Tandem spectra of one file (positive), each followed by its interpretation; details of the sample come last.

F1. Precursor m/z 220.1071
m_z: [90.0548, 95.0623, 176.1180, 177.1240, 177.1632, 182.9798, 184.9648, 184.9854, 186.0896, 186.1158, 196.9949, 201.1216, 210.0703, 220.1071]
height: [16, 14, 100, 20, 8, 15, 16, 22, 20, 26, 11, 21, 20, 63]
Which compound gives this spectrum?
Mass differences fit CO2 to 176.1180. Low-mass fragments fit 95.0623 C5H7N2+, 90.0548 C3H8NO2+. Elutes at 47 s.

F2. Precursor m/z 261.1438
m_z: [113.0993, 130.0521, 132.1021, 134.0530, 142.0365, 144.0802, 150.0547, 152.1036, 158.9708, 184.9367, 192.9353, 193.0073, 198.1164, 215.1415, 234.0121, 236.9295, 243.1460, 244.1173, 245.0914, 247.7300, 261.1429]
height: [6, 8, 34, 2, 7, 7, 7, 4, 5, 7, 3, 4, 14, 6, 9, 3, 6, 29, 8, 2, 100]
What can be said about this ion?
Tentative composition C11H21N2O5+. Likely class: Carboxylic acids and derivatives. (p = 0.59). Elutes at 97 s.
Chance of each structure for C11H20N2O5 [M+H]+: 2-[[(4S)-4-amino-4-carboxybutanoyl]amino]hexanoic acid, CCCCC(NC(=O)CCC(N)C(=O)O)C(=O)O, p=32%; gamma-Glu-Ile, CCC(C)C(NC(=O)CCC(N)C(=O)O)C(=O)O, p=10%; gamma-Glutamylleucine, CC(C)CC(NC(=O)CCC(N)C(=O)O)C(=O)O, p=10%; other, p=48%
Peak assignments: 132.1021 = C6H14NO2+; 144.0802 = C10H10N+; 150.0547 = C8H8NO2+; 215.1415 = C10H19N2O3+ (loss of CH2O2); 244.1173 = C11H18NO5+ (loss of NH3); 261.1429 = C11H21N2O5+ (precursor)

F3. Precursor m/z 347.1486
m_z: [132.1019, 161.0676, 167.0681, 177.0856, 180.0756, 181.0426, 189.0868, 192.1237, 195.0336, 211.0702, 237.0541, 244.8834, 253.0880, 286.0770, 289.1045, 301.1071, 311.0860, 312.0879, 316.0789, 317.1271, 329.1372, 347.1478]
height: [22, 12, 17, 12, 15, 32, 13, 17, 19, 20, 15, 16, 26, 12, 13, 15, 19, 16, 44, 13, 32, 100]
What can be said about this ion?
Mass differences fit H2O to 329.1372, C2H6O to 301.1071. Elutes at 150 s.

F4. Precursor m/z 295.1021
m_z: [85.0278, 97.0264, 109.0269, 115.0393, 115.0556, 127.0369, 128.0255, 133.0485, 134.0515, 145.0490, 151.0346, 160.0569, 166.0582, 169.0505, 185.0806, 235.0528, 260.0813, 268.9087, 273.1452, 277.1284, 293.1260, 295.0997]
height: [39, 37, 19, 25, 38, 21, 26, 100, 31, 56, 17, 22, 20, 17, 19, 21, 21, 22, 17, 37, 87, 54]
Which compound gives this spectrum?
Mass differences fit C5H7NO3 to 166.0582, C6H10O5 to 133.0485, C6H12O6 to 115.0393. Elutes at 154 s.

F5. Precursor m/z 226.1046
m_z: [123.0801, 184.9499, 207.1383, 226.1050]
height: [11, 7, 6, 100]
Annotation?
Tentative composition C9H17NNaO4+. This ion alone may not settle the call. Elutes at 157 s.

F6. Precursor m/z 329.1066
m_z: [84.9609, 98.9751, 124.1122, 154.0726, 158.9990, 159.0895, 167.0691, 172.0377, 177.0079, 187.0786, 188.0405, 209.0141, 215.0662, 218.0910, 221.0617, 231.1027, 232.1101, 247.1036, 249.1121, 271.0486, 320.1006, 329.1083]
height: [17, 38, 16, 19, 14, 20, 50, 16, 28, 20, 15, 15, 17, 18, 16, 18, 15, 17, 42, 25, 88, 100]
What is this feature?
No annotation. Elutes at 163 s.

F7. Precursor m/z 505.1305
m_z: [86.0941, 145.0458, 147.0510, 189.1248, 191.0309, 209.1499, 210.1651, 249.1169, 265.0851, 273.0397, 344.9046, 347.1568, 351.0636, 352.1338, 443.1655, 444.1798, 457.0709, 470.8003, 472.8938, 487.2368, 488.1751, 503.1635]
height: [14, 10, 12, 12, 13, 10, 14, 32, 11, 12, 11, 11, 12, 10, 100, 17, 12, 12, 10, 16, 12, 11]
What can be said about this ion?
Candidate ion formulas, none certain: C27H20F3N4OS+ (64% of fragment height). Elutes at 175 s.

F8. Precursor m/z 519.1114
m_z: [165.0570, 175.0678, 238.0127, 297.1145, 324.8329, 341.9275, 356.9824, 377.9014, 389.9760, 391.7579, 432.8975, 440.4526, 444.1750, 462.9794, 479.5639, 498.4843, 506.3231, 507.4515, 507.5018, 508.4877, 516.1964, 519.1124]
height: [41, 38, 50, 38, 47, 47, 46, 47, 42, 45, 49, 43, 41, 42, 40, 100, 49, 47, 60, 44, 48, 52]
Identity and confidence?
Composition C22H24NaO13+; not identified further. This ion alone may not settle the call. Much of the strong signal is not assigned to this ion. Elutes at 178 s.

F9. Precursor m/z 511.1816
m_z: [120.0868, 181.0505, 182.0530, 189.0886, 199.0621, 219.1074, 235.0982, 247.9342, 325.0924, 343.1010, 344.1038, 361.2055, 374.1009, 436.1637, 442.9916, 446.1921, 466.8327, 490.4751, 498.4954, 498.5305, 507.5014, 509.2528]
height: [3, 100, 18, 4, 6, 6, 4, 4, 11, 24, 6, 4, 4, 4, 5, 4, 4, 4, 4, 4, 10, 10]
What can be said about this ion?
Likely formula C24H30O12 ([M+H]+, ion C24H31O12+). (p = 0.75). Elutes at 180 s.
Peak assignments: 181.0505 = C9H9O4+; 199.0621 = C9H11O5+; 325.0924 = C15H17O8+; 343.1010 = C15H19O9+

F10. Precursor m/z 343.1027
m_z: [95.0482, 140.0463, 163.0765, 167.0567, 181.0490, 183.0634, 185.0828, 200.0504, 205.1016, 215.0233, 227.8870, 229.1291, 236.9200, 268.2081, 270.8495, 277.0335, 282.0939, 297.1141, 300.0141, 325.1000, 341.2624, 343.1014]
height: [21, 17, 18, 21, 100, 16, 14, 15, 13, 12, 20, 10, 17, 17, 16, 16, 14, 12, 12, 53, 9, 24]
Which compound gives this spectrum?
Tentative composition C15H19O9+. May be an in-source fragment. (p = 0.64). Elutes at 198 s.
Peak assignments: 95.0482 = C6H7O+; 163.0765 = C10H11O2+; 167.0567 = C5H11O6+; 181.0490 = C9H9O4+; 183.0634 = C9H11O4+; 185.0828 = C9H13O4+; 277.0335 = C13H9O7+ (loss of C2H10O2); 343.1014 = C15H19O9+ (precursor)

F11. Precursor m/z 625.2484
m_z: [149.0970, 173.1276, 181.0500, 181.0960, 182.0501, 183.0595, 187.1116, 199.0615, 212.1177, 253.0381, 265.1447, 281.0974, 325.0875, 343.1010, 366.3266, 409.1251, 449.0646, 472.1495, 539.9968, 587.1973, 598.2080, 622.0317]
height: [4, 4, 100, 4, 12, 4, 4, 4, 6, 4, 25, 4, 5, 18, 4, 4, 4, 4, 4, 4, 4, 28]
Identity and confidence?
Tentative composition C30H41O14+. (p = 0.81). Elutes at 200 s.
Chance of each structure for C30H40O14 [M+H]+: COc1cc(C(=O)OCC2OC(OC3CC4(C)COC(C)(C3)C4(O)C=CC(C)=CC(=O)O)C(O)C(O)C2O)cc(OC)c1O, p=23%; other, p=77%
Peak assignments: 181.0500 = C9H9O4+; 265.1447 = C15H21O4+; 325.0875 = C22H13O3+; 343.1010 = C15H19O9+

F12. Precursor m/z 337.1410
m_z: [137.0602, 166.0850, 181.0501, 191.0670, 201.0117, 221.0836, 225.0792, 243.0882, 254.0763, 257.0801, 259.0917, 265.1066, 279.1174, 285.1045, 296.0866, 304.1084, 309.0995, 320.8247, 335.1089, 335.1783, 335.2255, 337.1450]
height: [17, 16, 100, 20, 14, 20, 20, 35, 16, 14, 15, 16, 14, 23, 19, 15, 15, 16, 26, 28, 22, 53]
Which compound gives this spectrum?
Tentative composition C19H22NaO4+. This ion alone may not settle the call. Elutes at 201 s.

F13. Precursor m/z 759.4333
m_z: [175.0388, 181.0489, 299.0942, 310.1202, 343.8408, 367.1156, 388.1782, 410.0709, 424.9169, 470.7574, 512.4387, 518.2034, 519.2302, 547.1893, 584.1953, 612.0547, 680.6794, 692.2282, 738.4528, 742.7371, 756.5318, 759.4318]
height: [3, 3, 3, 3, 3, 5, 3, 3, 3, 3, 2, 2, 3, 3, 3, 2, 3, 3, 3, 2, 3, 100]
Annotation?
Tentative composition C33H68NaO17+. This ion alone may not settle the call. Elutes at 203 s.

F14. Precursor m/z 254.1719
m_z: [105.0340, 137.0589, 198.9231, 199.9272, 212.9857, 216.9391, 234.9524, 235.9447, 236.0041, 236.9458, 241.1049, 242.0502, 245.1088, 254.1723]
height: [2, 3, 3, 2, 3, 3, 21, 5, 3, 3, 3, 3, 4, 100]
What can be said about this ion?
Composition C12H25NNaO3+; not identified further. This ion alone may not settle the call. Elutes at 221 s.

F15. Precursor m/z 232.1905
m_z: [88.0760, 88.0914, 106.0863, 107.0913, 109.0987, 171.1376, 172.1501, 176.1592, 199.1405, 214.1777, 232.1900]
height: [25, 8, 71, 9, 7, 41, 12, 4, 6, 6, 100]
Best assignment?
[M+H]+ of C12H25NO3, probably N,N-bis(2-hydroxyethyl)octanamide, CCCCCCCC(=O)N(CCO)CCO. Likely class: Fatty Acyls. (p = 0.77). Elutes at 221 s.
Chance of each structure for C12H25NO3 [M+H]+: N,N-bis(2-hydroxyethyl)octanamide, CCCCCCCC(=O)N(CCO)CCO, p=77%; other, p=23%
Peak assignments: 88.0760 = C4H10NO+; 106.0863 = C4H12NO2+; 171.1376 = C10H19O2+ (loss of C2H7NO); 232.1900 = C12H26NO3+ (precursor)

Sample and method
Source: Homo sapiens
Instrument: maXis
Preparation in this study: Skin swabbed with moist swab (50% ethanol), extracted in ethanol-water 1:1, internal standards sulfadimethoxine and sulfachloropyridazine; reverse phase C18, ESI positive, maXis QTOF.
Extract: ethanol-water 1:1
Material: facial skin swab
Method: C18 reverse phase, ESI positive, maXis
Clinical group: healthy
Title: Shiseido skin samples
